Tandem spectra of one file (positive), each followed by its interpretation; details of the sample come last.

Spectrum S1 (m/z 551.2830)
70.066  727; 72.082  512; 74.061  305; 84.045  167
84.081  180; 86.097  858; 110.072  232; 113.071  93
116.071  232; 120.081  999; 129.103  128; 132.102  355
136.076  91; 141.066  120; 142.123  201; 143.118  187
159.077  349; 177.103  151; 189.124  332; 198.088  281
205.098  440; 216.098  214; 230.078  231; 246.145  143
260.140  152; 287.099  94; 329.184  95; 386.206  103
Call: Candidate ion formulas, none certain: C25H39N6O8+ (100% of fragment height). Low-mass fragments fit 159.077 C6H11N2O3+, 141.066 C6H9N2O2+, 120.081 C8H10N+, 116.071 C5H10NO2+, 113.071 C5H9N2O+, 86.097 C5H12N+, 84.081 C5H10N+, 84.045 C4H6NO+, 74.061 C3H8NO+, 72.082 C4H10N+, 70.066 C4H8N+. Observed at 9.2 min.

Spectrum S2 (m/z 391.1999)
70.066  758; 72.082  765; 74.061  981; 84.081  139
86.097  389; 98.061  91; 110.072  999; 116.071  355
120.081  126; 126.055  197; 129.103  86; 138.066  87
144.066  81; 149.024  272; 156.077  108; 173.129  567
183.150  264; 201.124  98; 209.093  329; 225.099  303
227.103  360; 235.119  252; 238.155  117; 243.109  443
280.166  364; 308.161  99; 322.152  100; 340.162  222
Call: Low-mass fragments fit 156.077 C6H10N3O2+, 144.066 C6H10NO3+, 138.066 C6H8N3O+, 120.081 C8H10N+, 116.071 C5H10NO2+, 110.072 C5H8N3+, 98.061 C5H8NO+, 86.097 C5H12N+, 84.081 C5H10N+, 74.061 C3H8NO+, 72.082 C4H10N+, 70.066 C4H8N+. Observed at 8.9 min.

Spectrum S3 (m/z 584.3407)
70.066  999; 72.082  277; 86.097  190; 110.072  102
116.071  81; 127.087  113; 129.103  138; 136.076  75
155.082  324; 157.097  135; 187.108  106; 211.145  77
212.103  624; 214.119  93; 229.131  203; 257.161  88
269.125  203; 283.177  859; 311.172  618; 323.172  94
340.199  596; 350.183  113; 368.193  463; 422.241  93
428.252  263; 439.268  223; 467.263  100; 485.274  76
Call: Low-mass fragments fit 116.071 C5H10NO2+, 110.072 C5H8N3+, 86.097 C5H12N+, 72.082 C4H10N+, 70.066 C4H8N+. Observed at 8.8 min.

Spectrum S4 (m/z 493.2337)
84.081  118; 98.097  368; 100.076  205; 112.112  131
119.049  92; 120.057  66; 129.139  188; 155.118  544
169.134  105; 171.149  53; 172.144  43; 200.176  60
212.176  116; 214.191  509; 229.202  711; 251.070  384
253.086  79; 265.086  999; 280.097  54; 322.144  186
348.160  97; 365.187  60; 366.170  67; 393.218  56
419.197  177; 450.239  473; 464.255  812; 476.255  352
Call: Best ion formula, uncertain: C28H33N2O6+. Confidence 0.50. Observed at 9.0 min.
Peak assignments: 84.081 = C5H10N+ | 98.097 = C6H12N+ | 100.076 = C5H10NO+ | 112.112 = C7H14N+ | 119.049 = C8H7O+ | 129.139 = C7H17N2+ | 155.118 = C8H15N2O+ | 169.134 = C9H17N2O+ | 171.149 = C9H19N2O+ | 251.070 = C16H11O3+ | 253.086 = C16H13O3+ | 265.086 = C17H13O3+ | 280.097 = C17H14NO3+ | 322.144 = C20H20NO3+ | 348.160 = C22H22NO3+ | 365.187 = C22H25N2O3+ | 366.170 = C22H24NO4+ | 393.218 = C24H29N2O3+ | 419.197 = C25H27N2O4+ (C3H6O2 lost)

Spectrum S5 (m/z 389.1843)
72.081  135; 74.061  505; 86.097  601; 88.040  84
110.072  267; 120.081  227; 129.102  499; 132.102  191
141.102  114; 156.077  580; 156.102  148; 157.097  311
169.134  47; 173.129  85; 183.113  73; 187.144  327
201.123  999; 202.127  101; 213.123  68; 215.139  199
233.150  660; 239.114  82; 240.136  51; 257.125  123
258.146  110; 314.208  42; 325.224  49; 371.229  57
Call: Low-mass fragments fit 156.077 C6H10N3O2+, 120.081 C8H10N+, 110.072 C5H8N3+, 88.040 C3H6NO2+, 86.097 C5H12N+, 74.061 C3H8NO+, 72.081 C4H10N+. Observed at 8.8 min.

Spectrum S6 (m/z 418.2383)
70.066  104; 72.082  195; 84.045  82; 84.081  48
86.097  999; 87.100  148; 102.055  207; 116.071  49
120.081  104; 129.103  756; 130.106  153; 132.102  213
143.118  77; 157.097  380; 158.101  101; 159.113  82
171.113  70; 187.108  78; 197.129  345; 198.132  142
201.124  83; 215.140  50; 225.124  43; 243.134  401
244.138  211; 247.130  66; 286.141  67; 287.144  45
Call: Best ion formula, uncertain: C18H33N4O7+. The selected precursor is its M+1 isotope peak. Confidence 0.69. Observed at 8.9 min.

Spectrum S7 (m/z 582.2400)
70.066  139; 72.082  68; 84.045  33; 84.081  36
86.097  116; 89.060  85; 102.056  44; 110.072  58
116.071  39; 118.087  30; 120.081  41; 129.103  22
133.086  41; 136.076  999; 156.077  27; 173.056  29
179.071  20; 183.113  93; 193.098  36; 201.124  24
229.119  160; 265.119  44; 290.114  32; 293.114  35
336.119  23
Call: Low-mass fragments fit 110.072 C5H8N3+, 89.060 C4H9O2+, 86.097 C5H12N+, 72.082 C4H10N+, 70.066 C4H8N+. Observed at 9.0 min.

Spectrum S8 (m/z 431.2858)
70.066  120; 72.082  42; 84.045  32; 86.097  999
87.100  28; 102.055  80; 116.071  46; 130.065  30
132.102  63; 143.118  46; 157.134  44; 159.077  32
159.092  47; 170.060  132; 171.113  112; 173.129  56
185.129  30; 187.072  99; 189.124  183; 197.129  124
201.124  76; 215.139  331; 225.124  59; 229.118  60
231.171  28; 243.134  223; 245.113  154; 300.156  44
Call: Likely formula C20H38N4O6 ([M+H]+, ion C20H39N4O6+). This scan alone may not settle the call. Confidence 0.83. Observed at 9.0 min.
Peak assignments: 70.066 = C4H8N+ | 72.082 = C4H10N+ | 86.097 = C5H12N+ | 102.055 = C4H8NO2+ | 116.071 = C5H10NO2+ | 132.102 = C6H14NO2+ | 143.118 = C7H15N2O+ | 157.134 = C8H17N2O+ | 159.092 = C10H11N2+ | 170.060 = C11H8NO+ | 171.113 = C8H15N2O2+ | 173.129 = C8H17N2O2+ | 187.072 = C7H11N2O4+ | 189.124 = C8H17N2O3+ | 197.129 = C10H17N2O2+ | 201.124 = C9H17N2O3+ | 215.139 = C10H19N2O3+ | 225.124 = C11H17N2O3+ | 229.118 = C10H17N2O4+ | 243.134 = C11H19N2O4+ | 245.113 = C10H17N2O5+ | 300.156 = C13H22N3O5+

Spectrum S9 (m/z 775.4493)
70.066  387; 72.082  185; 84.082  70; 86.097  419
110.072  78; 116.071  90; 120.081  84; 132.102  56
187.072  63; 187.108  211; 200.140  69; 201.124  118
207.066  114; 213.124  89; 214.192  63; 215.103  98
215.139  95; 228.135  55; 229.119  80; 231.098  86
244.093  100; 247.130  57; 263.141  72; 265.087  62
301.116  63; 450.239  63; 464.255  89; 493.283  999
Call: Low-mass fragments fit 120.081 C8H10N+, 116.071 C5H10NO2+, 86.097 C5H12N+, 84.082 C5H10N+, 72.082 C4H10N+, 70.066 C4H8N+. Observed at 9.1 min.

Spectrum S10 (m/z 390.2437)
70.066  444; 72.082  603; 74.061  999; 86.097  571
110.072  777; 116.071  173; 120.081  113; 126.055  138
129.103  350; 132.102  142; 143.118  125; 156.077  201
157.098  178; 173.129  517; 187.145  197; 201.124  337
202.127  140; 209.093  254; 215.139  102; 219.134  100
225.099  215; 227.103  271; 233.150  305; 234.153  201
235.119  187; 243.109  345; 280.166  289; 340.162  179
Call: Low-mass fragments fit 156.077 C6H10N3O2+, 120.081 C8H10N+, 116.071 C5H10NO2+, 110.072 C5H8N3+, 86.097 C5H12N+, 74.061 C3H8NO+, 72.082 C4H10N+, 70.066 C4H8N+. Observed at 8.8 min.

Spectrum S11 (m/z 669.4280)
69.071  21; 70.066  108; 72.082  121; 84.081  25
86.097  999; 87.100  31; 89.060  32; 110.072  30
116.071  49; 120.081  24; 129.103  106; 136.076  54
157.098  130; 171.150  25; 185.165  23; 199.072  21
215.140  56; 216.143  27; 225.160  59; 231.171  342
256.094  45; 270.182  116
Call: Low-mass fragments fit 86.097 C5H12N+, 72.082 C4H10N+, 70.066 C4H8N+. Observed at 9.1 min.

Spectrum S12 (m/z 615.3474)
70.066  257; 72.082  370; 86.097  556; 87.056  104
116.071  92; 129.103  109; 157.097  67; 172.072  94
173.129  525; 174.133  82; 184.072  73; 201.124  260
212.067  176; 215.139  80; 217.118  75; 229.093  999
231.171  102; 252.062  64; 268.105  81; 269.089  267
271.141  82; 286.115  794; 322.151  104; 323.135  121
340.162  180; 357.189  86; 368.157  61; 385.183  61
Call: Low-mass fragments fit 172.072 C6H10N3O3+, 116.071 C5H10NO2+, 87.056 C3H7N2O+, 86.097 C5H12N+, 72.082 C4H10N+, 70.066 C4H8N+. Observed at 9.1 min.

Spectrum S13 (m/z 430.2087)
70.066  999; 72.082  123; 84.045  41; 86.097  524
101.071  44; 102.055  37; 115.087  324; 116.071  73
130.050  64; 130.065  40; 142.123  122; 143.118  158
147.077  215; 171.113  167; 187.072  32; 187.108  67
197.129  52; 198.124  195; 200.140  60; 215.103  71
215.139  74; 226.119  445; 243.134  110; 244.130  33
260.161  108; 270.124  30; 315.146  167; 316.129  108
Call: Best ion formula, uncertain: C21H28N5O5+. Confidence 0.86. Observed at 8.9 min.
Peak assignments: 70.066 = C4H8N+ | 72.082 = C4H10N+ | 84.045 = C4H6NO+ | 86.097 = C5H12N+ | 101.071 = C4H9N2O+ | 115.087 = C5H11N2O+ | 116.071 = C5H10NO2+ | 130.050 = C5H8NO3+ | 130.065 = C9H8N+ | 142.123 = C8H16NO+ | 143.118 = C7H15N2O+ | 147.077 = C5H11N2O3+ | 171.113 = C8H15N2O2+ | 187.108 = C8H15N2O3+ | 197.129 = C10H17N2O2+ | 198.124 = C9H16N3O2+ | 200.140 = C9H18N3O2+ | 215.103 = C9H15N2O4+ | 226.119 = C10H16N3O3+ | 243.134 = C11H19N2O4+ | 260.161 = C11H22N3O4+ | 315.146 = C16H19N4O3+ | 316.129 = C16H18N3O4+

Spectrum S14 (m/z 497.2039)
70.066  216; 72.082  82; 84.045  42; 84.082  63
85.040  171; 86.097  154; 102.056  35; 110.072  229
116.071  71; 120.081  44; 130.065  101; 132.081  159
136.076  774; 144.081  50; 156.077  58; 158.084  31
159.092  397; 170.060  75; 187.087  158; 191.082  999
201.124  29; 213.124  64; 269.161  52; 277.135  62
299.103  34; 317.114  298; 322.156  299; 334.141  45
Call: [M+H]+ of C25H28N4O7; probably NC(Cc1ccc(O)cc1)C(=O)NC(Cc1c[nH]c2ccccc12)C(=O)NC(CCC(=O)O)C(=O)O or a near isomer. Confidence 0.75. Observed at 8.9 min.
Peak assignments: 70.066 = C4H8N+ | 72.082 = C4H10N+ | 84.045 = C4H6NO+ | 84.082 = C5H10N+ | 85.040 = C3H5N2O+ | 86.097 = C5H12N+ | 110.072 = C5H8N3+ | 116.071 = C5H10NO2+ | 120.081 = C8H10N+ | 130.065 = C9H8N+ | 132.081 = C9H10N+ | 136.076 = C8H10NO+ | 144.081 = C10H10N+ | 156.077 = C6H10N3O2+ | 159.092 = C10H11N2+ | 170.060 = C11H8NO+ | 187.087 = C11H11N2O+ | 191.082 = C10H11N2O2+ | 213.124 = C10H17N2O3+ | 277.135 = C18H17N2O+ | 317.114 = C16H17N2O5+ | 322.156 = C19H20N3O2+ | 334.141 = C16H20N3O5+
Structure candidates for C25H28N4O7 [M+H]+, most likely first: 75% NC(Cc1ccc(O)cc1)C(=O)NC(Cc1c[nH]c2ccccc12)C(=O)NC(CCC(=O)O)C(=O)O | 25% not listed

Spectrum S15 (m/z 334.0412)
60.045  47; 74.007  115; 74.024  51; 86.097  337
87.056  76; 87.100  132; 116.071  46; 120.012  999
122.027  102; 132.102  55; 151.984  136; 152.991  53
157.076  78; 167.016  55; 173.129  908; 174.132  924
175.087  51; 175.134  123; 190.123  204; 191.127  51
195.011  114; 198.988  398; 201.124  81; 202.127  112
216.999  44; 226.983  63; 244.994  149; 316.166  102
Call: Best ion formula, uncertain: C12H16NO6S2+. This scan alone may not settle the call. Much of the strong signal is not assigned to this ion. Observed at 9.2 min.

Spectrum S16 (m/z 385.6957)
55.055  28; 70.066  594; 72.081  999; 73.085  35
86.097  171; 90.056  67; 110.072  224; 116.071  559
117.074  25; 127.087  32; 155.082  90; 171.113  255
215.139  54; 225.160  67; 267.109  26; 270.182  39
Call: Low-mass fragments fit 116.071 C5H10NO2+, 110.072 C5H8N3+, 90.056 C3H8NO2+, 86.097 C5H12N+, 72.081 C4H10N+, 70.066 C4H8N+. Observed at 8.9 min.

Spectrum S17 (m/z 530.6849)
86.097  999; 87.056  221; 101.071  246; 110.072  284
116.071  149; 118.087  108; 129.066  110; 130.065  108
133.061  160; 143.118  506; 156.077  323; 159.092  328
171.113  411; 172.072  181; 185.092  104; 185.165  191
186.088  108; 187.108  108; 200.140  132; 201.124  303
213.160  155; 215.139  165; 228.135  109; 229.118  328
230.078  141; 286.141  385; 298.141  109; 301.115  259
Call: Low-mass fragments fit 172.072 C6H10N3O3+, 159.092 C10H11N2+, 156.077 C6H10N3O2+, 130.065 C9H8N+, 129.066 C5H9N2O2+, 118.087 C5H12NO2+, 116.071 C5H10NO2+, 110.072 C5H8N3+, 101.071 C4H9N2O+, 87.056 C3H7N2O+, 86.097 C5H12N+. Observed at 9.0 min.

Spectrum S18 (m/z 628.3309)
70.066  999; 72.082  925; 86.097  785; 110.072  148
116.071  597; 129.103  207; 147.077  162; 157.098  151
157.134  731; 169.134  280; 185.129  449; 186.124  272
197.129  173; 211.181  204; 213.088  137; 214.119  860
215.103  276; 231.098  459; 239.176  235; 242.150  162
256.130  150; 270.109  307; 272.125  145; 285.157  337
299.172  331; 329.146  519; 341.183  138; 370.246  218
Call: Low-mass fragments fit 147.077 C5H11N2O3+, 116.071 C5H10NO2+, 86.097 C5H12N+, 72.082 C4H10N+, 70.066 C4H8N+. Observed at 8.9 min.

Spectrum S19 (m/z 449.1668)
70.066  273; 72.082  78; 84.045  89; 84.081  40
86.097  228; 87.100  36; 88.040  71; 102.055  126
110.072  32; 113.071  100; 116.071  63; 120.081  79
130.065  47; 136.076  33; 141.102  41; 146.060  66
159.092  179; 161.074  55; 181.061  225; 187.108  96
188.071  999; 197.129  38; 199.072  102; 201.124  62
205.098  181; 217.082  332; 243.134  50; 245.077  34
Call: Tentatively NC(CCC(=O)O)C(=O)NC(CC(=O)O)C(=O)NC(Cc1c[nH]c2ccccc12)C(=O)O or a related isomer (C20H24N4O8, [M+H]+). Likely class: Polypeptides. Confidence 0.68. Observed at 9.1 min.
Peak assignments: 70.066 = C4H8N+ | 72.082 = C4H10N+ | 84.045 = C4H6NO+ | 84.081 = C5H10N+ | 86.097 = C5H12N+ | 88.040 = C3H6NO2+ | 102.055 = C4H8NO2+ | 113.071 = C5H9N2O+ | 116.071 = C5H10NO2+ | 120.081 = C8H10N+ | 130.065 = C9H8N+ | 141.102 = C7H13N2O+ | 146.060 = C9H8NO+ | 159.092 = C10H11N2+ | 181.061 = C8H9N2O3+ | 187.108 = C8H15N2O3+ | 188.071 = C11H10NO2+ | 199.072 = C8H11N2O4+ | 201.124 = C9H17N2O3+ | 205.098 = C11H13N2O2+ | 217.082 = C8H13N2O5+ | 243.134 = C11H19N2O4+
Structure candidates for C20H24N4O8 [M+H]+, most likely first: 68% NC(CCC(=O)O)C(=O)NC(CC(=O)O)C(=O)NC(Cc1c[nH]c2ccccc12)C(=O)O | 32% not listed

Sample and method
Organism: Mus musculus
Instrument: Q-Exactive
Study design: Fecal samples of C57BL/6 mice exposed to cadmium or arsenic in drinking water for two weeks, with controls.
Strain: C57BL/6
Method: nanoLC Q-Exactive positive DDA
Time: 2 weeks exposure
Medium: drinking water
Material: feces
Data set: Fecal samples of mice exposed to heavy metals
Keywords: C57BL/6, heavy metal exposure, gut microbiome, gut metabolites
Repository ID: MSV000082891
